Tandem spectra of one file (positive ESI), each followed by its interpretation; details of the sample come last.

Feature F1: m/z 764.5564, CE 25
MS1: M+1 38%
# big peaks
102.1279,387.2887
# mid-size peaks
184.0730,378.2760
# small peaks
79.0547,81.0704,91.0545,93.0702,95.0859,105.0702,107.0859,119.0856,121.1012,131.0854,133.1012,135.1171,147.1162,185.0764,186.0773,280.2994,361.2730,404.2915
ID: Ion formula C44H79NO7P+; adduct and structure open. Likely class: Glycerophospholipids. This scan alone may not settle the call. Estimated probability 0.92. It comes off at 11.0 min.
Annotated peaks: 404.2915 C21H43NO4P+; 387.2887 C25H39O3+; 378.2760 C19H41NO4P+; 361.2730 C23H37O3+; 280.2994 C19H38N+; 184.0730 C5H15NO4P+; 121.1012 C9H13+; 119.0856 C9H11+; 107.0859 C8H11+; 102.1279 C6H16N+; 95.0859 C7H11+; 93.0702 C7H9+; 91.0545 C7H7+; 81.0704 C6H9+; 79.0547 C6H7+

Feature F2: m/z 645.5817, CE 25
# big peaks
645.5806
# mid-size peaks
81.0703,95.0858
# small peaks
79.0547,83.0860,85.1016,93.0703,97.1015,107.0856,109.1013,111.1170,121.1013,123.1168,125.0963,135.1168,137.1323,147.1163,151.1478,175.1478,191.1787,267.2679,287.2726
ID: Small ions: 151.1478 C11H19+, 137.1323 C10H17+, 135.1168 C10H15+, 125.0963 C8H13O+, 123.1168 C9H15+, 121.1013 C9H13+, 111.1170 C8H15+, 109.1013 C8H13+, 107.0856 C8H11+, 97.1015 C7H13+, 95.0858 C7H11+, 93.0703 C7H9+, 85.1016 C6H13+, 83.0860 C6H11+, 81.0703 C6H9+, 79.0547 C6H7+. Formula: undetermined. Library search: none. It comes off at 11.1 min.

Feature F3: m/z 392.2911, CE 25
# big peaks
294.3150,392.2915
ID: Best ion formula, uncertain: C20H43NO4P+. Possibly formed in the source. Estimated probability 0.65. It comes off at 11.2 min.
Annotated peaks: 392.2915 C20H43NO4P+ (precursor); 294.3150 C20H40N+ (loss of H3PO4)

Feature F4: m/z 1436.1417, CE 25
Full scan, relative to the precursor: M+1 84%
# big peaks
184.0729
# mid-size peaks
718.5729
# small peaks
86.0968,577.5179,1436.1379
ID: Probably PC O-32:1, C40H80NO7P, as [2M+H]+. Another ion of the same compound would help confirm this. Estimated probability 0.80. It comes off at 11.0 min.
Annotated peaks: 1436.1379 C80H161N2O14P2+ (precursor); 184.0729 C5H15NO4P+

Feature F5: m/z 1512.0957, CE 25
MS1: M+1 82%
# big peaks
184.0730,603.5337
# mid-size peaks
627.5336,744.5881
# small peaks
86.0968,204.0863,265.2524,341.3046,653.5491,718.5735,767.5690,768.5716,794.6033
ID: Probably PC 34:3, C42H78NO8P, as [2M+H]+. Another ion of the same compound would help confirm this. Estimated probability 0.84. It comes off at 11.0 min.
Annotated peaks: 341.3046 C21H41O3+; 184.0730 C5H15NO4P+

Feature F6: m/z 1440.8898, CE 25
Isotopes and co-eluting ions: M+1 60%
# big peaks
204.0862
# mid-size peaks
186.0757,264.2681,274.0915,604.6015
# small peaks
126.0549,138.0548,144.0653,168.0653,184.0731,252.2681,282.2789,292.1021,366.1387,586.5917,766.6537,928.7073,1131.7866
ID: Tentatively GM2 d18:1/22:0, CCCCCCCCCCCCCC=CC(O)C(COC1OC(CO)C(OC2OC(CO)C(OC3OC(CO)C(O)C(O)C3NC(C)=O)C(OC3(C(=O)O)CC(O)C(NC(C)=O)C(C(O)C(O)CO)O3)C2O)C(O)C1O)NC(=O)CCCCCCCCCCCCCCCCCCCCC or a related isomer (C71H129N3O26, [M+H]+). Likely class: Sphingolipids. Estimated probability 0.52. It comes off at 11.1 min.
Chance of each structure for C71H129N3O26 [M+H]+: 0.28 GM2 d18:1/22:0, CCCCCCCCCCCCCC=CC(O)C(COC1OC(CO)C(OC2OC(CO)C(OC3OC(CO)C(O)C(O)C3NC(C)=O)C(OC3(C(=O)O)CC(O)C(NC(C)=O)C(C(O)C(O)CO)O3)C2O)C(O)C1O)NC(=O)CCCCCCCCCCCCCCCCCCCCC; 0.72 none of these
Annotated peaks: 366.1387 C14H24NO10+; 292.1021 C11H18NO8+; 282.2789 C18H36NO+; 274.0915 C11H16NO7+; 264.2681 C18H34N+; 204.0862 C8H14NO5+; 186.0757 C8H12NO4+; 168.0653 C8H10NO3+; 144.0653 C6H10NO3+; 138.0548 C7H8NO2+; 126.0549 C6H8NO2+

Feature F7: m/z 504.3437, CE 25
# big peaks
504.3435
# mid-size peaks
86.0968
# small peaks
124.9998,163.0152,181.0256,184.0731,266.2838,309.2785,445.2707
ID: Ion formula C26H51NO6P+; adduct and structure open. Estimated probability 0.98. It comes off at 11.1 min.
Annotated peaks: 504.3435 C26H51NO6P+ (precursor); 445.2707 C23H42O6P+ (loss of C3H9N); 266.2838 C18H36N+; 184.0731 C5H15NO4P+; 181.0256 C5H10O5P+; 163.0152 C5H8O4P+; 124.9998 C2H6O4P+; 86.0968 C5H12N+

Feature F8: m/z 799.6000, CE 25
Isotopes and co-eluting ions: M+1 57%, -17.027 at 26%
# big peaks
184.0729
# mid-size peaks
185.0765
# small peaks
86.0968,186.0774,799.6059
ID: Best ion formula, uncertain: C45H85NO8P+. It comes off at 10.9 min.

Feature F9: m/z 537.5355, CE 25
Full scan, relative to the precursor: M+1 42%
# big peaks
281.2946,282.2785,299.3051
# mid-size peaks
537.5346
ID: [M+H]+ of C34H68N2O2; probably N-[2-(hexadecanoylamino)ethyl]hexadecanamide, CCCCCCCCCCCCCCCC(=O)NCCNC(=O)CCCCCCCCCCCCCCC or a near isomer. Estimated probability 0.73. It comes off at 11.1 min.
Chance of each structure for C34H68N2O2 [M+H]+: 0.73 N-[2-(hexadecanoylamino)ethyl]hexadecanamide, CCCCCCCCCCCCCCCC(=O)NCCNC(=O)CCCCCCCCCCCCCCC; 0.04 2-hexyl-N-[2-(2-hexyldecanoylamino)ethyl]decanamide, CCCCCCCCC(CCCCCC)C(=O)NCCNC(=O)C(CCCCCC)CCCCCCCC; 0.23 none of these
Annotated peaks: 537.5346 C34H69N2O2+ (precursor); 299.3051 C18H39N2O+; 282.2785 C18H36NO+; 281.2946 C18H37N2+

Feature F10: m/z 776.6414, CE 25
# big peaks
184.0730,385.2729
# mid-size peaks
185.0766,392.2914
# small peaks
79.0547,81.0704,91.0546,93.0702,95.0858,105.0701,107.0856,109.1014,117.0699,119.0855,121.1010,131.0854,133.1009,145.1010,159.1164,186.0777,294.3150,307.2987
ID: Small ions: 95.0858 C7H11+, 93.0702 C7H9+, 91.0546 C7H7+, 81.0704 C6H9+, 79.0547 C6H7+. Formula: undetermined. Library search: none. The spectrum may be mixed. It comes off at 11.2 min.

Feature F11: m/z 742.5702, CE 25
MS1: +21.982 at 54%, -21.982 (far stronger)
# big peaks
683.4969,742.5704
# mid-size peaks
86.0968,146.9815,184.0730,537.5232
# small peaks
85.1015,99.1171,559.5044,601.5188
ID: Best ion formula, uncertain: C40H82NNaO7P+. Likely class: Glycerophospholipids. This scan alone may not settle the call. Estimated probability 0.70. It comes off at 11.1 min.
Annotated peaks: 742.5704 C40H82NNaO7P+ (precursor); 683.4969 C37H73NaO7P+ (loss of C3H9N); 537.5232 C35H69O3+; 146.9815 C2H5NaO4P+; 86.0968 C5H12N+; 85.1015 C6H13+

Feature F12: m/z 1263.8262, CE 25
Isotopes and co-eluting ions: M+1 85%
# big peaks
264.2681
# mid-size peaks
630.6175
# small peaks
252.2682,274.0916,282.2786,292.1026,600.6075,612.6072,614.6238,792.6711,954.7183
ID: Tentatively GM3 d18:1/24:1, CCCCCCCCC=CCCCCCCCCCCCCCC(=O)NC(COC1OC(CO)C(OC2OC(CO)C(O)C(OC3(C(=O)O)CC(O)C(NC(C)=O)C(C(O)C(O)CO)O3)C2O)C(O)C1O)C(O)C=CCCCCCCCCCCCCC or a related isomer (C65H118N2O21, [M+H]+). Likely class: Sphingolipids. Estimated probability 0.51. It comes off at 11.1 min.
Chance of each structure for C65H118N2O21 [M+H]+: 0.51 GM3 d18:1/24:1, CCCCCCCCC=CCCCCCCCCCCCCCC(=O)NC(COC1OC(CO)C(OC2OC(CO)C(O)C(OC3(C(=O)O)CC(O)C(NC(C)=O)C(C(O)C(O)CO)O3)C2O)C(O)C1O)C(O)C=CCCCCCCCCCCCCC; 0.49 none of these
Annotated peaks: 792.6711 C48H90NO7+; 282.2786 C18H36NO+; 274.0916 C11H16NO7+; 264.2681 C18H34N+; 252.2682 C17H34N+

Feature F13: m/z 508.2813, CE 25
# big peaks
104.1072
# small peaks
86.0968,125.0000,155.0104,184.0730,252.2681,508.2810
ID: Candidate ion formulas, none certain: C27H43NO6P+ (score 0.65, explains 100%). If right, neutral C27H42NO6P, [M+H]+. If C27H43NO6P+: main product ions: 252.2681 C17H34N+, 184.0730 C5H15NO4P+, 104.1072 C5H14NO+, 86.0968 C5H12N+. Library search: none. It comes off at 11.2 min.

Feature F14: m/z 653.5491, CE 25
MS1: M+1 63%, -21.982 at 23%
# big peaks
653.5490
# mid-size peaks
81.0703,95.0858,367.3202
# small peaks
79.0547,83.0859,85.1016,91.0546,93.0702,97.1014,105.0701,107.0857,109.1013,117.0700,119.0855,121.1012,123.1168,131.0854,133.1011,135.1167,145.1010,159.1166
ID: Best ion formula, uncertain: C43H73O4+. Estimated probability 0.88. It comes off at 11.0 min.
Annotated peaks: 653.5490 C43H73O4+ (precursor); 367.3202 C23H43O3+; 159.1166 C12H15+; 145.1010 C11H13+; 135.1167 C10H15+; 133.1011 C10H13+; 131.0854 C10H11+; 123.1168 C9H15+; 121.1012 C9H13+; 119.0855 C9H11+; 117.0700 C9H9+; 109.1013 C8H13+; 107.0857 C8H11+; 105.0701 C8H9+; 97.1014 C7H13+; 95.0858 C7H11+; 93.0702 C7H9+; 91.0546 C7H7+; 85.1016 C6H13+; 83.0859 C6H11+; 81.0703 C6H9+; 79.0547 C6H7+

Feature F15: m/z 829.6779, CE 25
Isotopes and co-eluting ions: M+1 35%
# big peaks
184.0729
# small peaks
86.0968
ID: Probably SM 42:2;O3, C47H93N2O7P, as [M+H]+. Estimated probability 0.81. It comes off at 11.0 min.
Annotated peaks: 184.0729 C5H15NO4P+

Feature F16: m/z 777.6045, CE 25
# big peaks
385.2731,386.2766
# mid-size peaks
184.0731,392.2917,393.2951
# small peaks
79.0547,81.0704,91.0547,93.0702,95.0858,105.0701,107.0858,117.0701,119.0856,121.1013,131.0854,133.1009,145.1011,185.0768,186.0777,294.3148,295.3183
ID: Small ions: 131.0854 C10H11+, 121.1013 C9H13+, 119.0856 C9H11+, 107.0858 C8H11+, 105.0701 C8H9+, 95.0858 C7H11+, 93.0702 C7H9+, 91.0547 C7H7+, 81.0704 C6H9+, 79.0547 C6H7+. Formula: undetermined. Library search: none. The spectrum may be mixed. It comes off at 11.3 min.

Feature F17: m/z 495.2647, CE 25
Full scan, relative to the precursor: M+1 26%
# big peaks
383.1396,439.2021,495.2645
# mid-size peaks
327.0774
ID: Ion formula C30H40O4P+; adduct and structure open. Possibly formed in the source. It comes off at 10.9 min.

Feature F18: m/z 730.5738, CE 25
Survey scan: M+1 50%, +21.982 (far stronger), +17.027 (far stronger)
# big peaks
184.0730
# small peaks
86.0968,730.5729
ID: Best ion formula, uncertain: C41H81NO7P+. It comes off at 11.2 min.
Annotated peaks: 730.5729 C41H81NO7P+ (precursor); 184.0730 C5H15NO4P+

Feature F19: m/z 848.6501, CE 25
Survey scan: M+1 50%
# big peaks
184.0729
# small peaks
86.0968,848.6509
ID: Likely formula C50H90NO7P ([M+H]+, ion C50H91NO7P+). Estimated probability 0.81. It comes off at 11.1 min.
Annotated peaks: 848.6509 C50H91NO7P+ (precursor); 184.0729 C5H15NO4P+

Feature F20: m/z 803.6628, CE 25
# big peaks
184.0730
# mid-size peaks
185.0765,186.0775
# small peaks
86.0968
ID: Best ion formula, uncertain: C45H92N2O7P+. Estimated probability 0.72. The spectrum may be mixed. It comes off at 11.1 min.
Annotated peaks: 184.0730 C5H15NO4P+

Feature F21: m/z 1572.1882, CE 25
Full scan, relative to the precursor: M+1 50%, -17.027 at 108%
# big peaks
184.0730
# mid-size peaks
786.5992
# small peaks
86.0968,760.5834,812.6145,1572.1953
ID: Probably PC 36:2, C44H84NO8P, as [2M+H]+. Another ion of the same compound would help confirm this. Estimated probability 0.89. It comes off at 11.0 min.
Annotated peaks: 1572.1953 C88H169N2O16P2+ (precursor); 184.0730 C5H15NO4P+

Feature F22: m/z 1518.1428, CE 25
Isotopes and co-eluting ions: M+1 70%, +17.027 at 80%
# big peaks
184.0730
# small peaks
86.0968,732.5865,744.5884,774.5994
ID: Probably PC 33:0, C41H82NO8P, as [2M+Na]+. Another ion of the same compound would help confirm this. Estimated probability 0.86. It comes off at 10.9 min.

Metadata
Organism: Homo sapiens
MS platform: ABI Sciex 6600 TripleTOF
Study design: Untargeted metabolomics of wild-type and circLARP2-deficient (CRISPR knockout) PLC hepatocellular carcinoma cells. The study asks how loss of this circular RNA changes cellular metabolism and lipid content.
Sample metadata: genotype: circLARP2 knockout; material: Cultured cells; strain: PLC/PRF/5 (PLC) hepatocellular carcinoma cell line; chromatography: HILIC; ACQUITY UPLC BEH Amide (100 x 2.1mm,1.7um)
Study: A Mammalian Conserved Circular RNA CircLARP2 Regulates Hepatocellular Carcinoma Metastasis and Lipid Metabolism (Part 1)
